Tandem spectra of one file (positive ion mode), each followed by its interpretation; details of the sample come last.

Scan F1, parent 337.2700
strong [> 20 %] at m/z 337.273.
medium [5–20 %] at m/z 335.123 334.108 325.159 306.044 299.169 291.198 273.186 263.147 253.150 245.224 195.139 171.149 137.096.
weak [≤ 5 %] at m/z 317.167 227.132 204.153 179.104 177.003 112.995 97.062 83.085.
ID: Fragments with one fitting formula: 83.085 C6H11+. tR 8.0 min.

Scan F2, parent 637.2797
strong [> 20 %] at m/z 475.229 [C26H35O8+ loss of C6H10O5] 415.212 [C24H31O6+].
medium [5–20 %] at m/z 634.668 476.233 416.211 413.228 [C25H33O5+] 371.180 369.198 293.146 279.175 [C20H23O+] 259.124 245.158 243.170 239.142 [C17H19O+] 229.118 203.140 187.109 [C13H15O+] 163.153 155.112 155.087 151.147 [C11H19+] 147.118.
ID: C32H45O13+; most likely C32H44O13 as [M+H]+. No structure assigned. This scan alone may not settle the call. (p = 0.88). tR 4.3 min.

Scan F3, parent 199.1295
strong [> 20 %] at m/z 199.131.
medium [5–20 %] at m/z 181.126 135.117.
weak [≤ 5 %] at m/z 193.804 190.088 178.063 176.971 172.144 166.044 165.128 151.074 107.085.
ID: No confident match or formula. tR 2.8 min.

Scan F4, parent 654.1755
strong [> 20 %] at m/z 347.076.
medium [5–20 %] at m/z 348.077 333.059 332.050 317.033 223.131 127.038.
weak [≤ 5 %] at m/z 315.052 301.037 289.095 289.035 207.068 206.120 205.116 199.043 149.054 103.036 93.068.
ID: Ion formula probably C29H33O17+. What was isolated is the M+1 isotope of that ion. (p = 0.86). tR 3.0 min.

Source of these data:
Organism or sample type: Citrus sinensis
Acquired on: maXis 4G
Extract: ethanol (100%)
Material: leaf
Title: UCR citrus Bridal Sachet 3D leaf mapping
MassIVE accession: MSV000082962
